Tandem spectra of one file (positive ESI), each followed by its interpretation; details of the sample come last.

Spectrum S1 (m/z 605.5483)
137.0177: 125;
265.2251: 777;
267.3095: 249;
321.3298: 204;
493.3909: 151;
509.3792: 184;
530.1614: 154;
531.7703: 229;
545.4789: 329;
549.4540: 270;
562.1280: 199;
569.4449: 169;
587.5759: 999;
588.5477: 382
Composition C39H73O4+; not identified further. A better scan would help confirm this. Elutes at 41.8 min.

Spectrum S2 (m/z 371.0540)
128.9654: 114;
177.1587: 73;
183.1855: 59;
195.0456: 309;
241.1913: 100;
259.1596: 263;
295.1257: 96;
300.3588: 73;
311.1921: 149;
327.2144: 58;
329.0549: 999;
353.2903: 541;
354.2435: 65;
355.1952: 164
Reads as metal adduct ion. A better scan would help confirm this. Confidence 0.74. Elutes at 42.0 min.

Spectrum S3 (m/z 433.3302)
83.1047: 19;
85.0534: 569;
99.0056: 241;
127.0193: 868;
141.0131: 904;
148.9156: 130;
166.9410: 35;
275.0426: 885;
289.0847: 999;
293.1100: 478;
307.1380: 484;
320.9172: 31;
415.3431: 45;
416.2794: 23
Best ion formula, uncertain: C27H45O4+. This spectrum alone may not be enough to confirm it. Some main peaks are unassigned, so the spectrum may be mixed. Elutes at 42.1 min.

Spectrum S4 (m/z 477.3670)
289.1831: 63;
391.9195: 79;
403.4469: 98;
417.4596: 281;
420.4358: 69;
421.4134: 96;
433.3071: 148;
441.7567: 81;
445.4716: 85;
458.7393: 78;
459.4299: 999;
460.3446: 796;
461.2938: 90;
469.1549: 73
Best ion formula, uncertain: C28H49N2O4+. A better scan would help confirm this. Elutes at 42.1 min.

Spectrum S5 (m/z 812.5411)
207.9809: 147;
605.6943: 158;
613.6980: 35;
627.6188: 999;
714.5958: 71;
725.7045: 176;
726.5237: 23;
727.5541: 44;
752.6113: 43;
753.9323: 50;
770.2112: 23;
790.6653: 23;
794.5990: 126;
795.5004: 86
Best ion formula, uncertain: C44H79NO10P+. Some main peaks are unassigned, so the spectrum may be mixed. Elutes at 42.6 min.

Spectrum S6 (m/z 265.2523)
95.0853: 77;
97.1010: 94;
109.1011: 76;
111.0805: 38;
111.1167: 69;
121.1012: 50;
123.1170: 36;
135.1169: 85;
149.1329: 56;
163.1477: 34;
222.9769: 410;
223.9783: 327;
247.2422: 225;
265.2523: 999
Losses from the precursor: H2O to 247.2422. Composition C18H33O+; not identified further. Elutes at 42.7 min.

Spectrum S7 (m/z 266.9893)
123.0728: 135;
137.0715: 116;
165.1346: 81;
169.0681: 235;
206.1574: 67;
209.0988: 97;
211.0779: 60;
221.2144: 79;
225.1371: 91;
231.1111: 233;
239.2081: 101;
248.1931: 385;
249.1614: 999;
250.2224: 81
Reads as inorganic or metal-containing ion. A better scan would help confirm this. Confidence 0.78. Elutes at 42.8 min.

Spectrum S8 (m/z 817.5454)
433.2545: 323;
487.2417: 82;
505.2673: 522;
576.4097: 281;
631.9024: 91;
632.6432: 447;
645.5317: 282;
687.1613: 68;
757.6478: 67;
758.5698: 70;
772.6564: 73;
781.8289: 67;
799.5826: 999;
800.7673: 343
Best ion formula, uncertain: C46H78N2O8P+. A better scan would help confirm this. Elutes at 42.8 min.

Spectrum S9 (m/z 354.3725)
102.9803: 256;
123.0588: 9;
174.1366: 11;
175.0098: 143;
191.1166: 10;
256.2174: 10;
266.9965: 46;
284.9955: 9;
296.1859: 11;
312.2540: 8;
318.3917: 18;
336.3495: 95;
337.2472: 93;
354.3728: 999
Best ion formula, uncertain: C23H48NO+. A better scan would help confirm this. Elutes at 43.1 min.

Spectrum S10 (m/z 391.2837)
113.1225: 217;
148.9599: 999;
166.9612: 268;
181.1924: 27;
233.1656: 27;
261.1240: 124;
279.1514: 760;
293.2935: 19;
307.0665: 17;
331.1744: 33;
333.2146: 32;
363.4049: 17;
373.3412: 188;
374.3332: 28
Best ion formula, uncertain: C24H39O4+. A better scan would help confirm this. Some main peaks are unassigned, so the spectrum may be mixed. Elutes at 43.3 min.

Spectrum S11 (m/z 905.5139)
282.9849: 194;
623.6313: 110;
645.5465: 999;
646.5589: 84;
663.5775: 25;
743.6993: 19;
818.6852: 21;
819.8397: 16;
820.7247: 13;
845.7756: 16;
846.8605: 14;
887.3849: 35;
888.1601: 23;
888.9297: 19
Lipid PI 38:6 (C47H79O13P, [M+Na]+); chains and positions are not fixed. A better scan would help confirm this. Confidence 0.91. Elutes at 43.5 min.

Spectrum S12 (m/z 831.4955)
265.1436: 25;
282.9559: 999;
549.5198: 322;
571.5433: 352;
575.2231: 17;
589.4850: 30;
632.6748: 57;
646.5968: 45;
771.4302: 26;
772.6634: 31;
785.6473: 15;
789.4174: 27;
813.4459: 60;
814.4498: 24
Best ion formula, uncertain: C41H77NaO13P+. A better scan would help confirm this. Elutes at 43.5 min.

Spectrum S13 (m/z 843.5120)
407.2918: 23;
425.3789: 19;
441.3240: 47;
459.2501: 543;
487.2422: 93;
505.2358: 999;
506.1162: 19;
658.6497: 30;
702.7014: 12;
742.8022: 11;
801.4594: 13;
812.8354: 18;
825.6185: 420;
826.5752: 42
Ion C46H77NaO10P+, likely [M+Na]+ of C46H77O10P; structure open. Class: Glycerophospholipids. A better scan would help confirm this. Confidence 0.91. Elutes at 43.8 min.

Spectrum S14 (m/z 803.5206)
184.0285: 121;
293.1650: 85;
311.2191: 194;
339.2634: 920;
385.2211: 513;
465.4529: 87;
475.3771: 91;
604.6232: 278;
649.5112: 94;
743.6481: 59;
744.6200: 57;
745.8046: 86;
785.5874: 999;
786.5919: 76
Best ion formula, uncertain: C46H76O9P+. Elutes at 43.8 min.

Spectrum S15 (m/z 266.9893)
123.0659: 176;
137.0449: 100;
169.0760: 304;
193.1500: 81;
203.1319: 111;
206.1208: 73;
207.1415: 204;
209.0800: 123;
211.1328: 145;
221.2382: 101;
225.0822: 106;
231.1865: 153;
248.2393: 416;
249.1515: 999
Reads as inorganic or metal-containing ion. A better scan would help confirm this. Confidence 0.78. Elutes at 43.9 min.

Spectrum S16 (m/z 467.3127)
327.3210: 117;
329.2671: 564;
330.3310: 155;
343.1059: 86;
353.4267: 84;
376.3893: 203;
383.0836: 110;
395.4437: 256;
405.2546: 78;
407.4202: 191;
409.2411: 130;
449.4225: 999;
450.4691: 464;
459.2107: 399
Best ion formula, uncertain: C28H44NaO4+. Another ion of the same compound would help confirm this. Elutes at 44.0 min.

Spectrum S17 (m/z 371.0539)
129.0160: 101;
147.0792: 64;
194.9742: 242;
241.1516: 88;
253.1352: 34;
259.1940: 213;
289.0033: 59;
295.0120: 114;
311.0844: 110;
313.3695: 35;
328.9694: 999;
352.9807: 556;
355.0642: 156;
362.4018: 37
Reads as metal adduct ion. A better scan would help confirm this. Confidence 0.76. Elutes at 44.0 min.

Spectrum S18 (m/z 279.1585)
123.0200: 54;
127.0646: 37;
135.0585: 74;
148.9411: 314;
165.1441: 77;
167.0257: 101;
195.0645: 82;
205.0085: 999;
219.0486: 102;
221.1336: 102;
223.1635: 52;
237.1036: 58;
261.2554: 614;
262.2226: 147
Composition C16H23O4+; not identified further. A better scan would help confirm this. Some main peaks are unassigned, so the spectrum may be mixed. Elutes at 44.1 min.

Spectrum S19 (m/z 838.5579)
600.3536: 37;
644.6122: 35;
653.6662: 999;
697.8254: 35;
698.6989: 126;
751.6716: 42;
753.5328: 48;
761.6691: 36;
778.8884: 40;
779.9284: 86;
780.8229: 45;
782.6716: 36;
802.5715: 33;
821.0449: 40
Best ion formula, uncertain: C46H81NO10P+. Some main peaks are unassigned, so the spectrum may be mixed. Elutes at 44.5 min.

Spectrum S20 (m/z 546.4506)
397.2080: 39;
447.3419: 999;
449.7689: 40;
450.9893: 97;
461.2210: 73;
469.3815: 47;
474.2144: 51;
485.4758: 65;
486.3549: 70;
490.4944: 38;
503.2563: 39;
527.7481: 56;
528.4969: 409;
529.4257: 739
Losses from the precursor: NH3 to 529.4257. Best ion formula, uncertain: C34H60NO4+. Elutes at 44.9 min.

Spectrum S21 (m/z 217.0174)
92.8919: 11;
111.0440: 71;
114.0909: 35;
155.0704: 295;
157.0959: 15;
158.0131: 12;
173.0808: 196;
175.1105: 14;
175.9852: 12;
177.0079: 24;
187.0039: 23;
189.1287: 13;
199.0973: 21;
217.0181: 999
Fragments with one fitting formula: 111.0440 C6H7O2+. Elutes at 45.5 min.

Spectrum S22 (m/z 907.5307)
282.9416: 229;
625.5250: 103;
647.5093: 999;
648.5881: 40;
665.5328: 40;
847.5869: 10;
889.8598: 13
Tentatively the lipid PI 38:5 (C47H81O13P, [M+Na]+). Confidence 0.59. Elutes at 45.5 min.

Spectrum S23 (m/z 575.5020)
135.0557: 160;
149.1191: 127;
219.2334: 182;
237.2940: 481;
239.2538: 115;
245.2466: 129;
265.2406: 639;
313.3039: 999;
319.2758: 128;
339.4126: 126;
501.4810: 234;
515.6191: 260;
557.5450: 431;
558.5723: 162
Composition C37H67O4+; not identified further. A better scan would help confirm this. Some main peaks are unassigned, so the spectrum may be mixed. Elutes at 46.5 min.

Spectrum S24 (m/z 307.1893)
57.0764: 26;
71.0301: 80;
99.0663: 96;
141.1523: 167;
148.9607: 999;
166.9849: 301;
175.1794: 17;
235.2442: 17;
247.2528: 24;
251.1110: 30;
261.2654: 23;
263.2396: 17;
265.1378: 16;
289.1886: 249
Composition C18H27O4+; not identified further. A better scan would help confirm this. Some main peaks are unassigned, so the spectrum may be mixed. Elutes at 46.6 min.

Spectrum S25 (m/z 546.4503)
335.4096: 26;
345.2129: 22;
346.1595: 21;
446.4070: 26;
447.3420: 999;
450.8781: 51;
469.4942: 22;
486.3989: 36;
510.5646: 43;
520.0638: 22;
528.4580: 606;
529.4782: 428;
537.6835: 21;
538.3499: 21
Best ion formula, uncertain: C34H60NO4+. Some main peaks are unassigned, so the spectrum may be mixed. Elutes at 47.0 min.

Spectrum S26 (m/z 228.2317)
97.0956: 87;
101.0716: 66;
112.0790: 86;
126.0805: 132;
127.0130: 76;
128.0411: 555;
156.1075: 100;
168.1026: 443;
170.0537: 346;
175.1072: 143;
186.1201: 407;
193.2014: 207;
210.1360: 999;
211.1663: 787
Best ion formula, uncertain: C14H30NO+. Some main peaks are unassigned, so the spectrum may be mixed. Elutes at 47.6 min.

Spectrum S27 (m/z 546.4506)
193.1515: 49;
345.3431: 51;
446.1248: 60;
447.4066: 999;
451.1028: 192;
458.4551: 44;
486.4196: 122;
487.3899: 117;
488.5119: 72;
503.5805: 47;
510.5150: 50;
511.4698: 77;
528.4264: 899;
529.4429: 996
Best ion formula, uncertain: C34H60NO4+. Elutes at 48.2 min.

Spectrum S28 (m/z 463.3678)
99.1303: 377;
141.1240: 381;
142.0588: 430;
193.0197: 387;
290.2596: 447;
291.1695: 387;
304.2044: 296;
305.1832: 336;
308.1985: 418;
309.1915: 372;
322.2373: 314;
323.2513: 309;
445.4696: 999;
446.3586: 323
Unknown. Elutes at 48.4 min.

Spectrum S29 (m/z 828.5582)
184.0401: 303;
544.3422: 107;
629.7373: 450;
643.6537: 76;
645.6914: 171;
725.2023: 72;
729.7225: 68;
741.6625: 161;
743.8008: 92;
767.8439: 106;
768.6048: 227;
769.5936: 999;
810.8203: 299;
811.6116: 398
Best ion formula, uncertain: C41H83NO13P+. Another ion of the same compound would help confirm this. Elutes at 48.4 min.

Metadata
Organism or sample type: Homo sapiens
Acquired on: LTQ Orbitrap Velos
Preparation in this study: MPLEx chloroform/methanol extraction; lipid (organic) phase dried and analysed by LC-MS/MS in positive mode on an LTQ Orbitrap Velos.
Run details: treatment: MERS-CoV expressing RFP infection; time: 24 hours; material: Calu-3 2B4 cells; method: lipidomics, positive mode
Title: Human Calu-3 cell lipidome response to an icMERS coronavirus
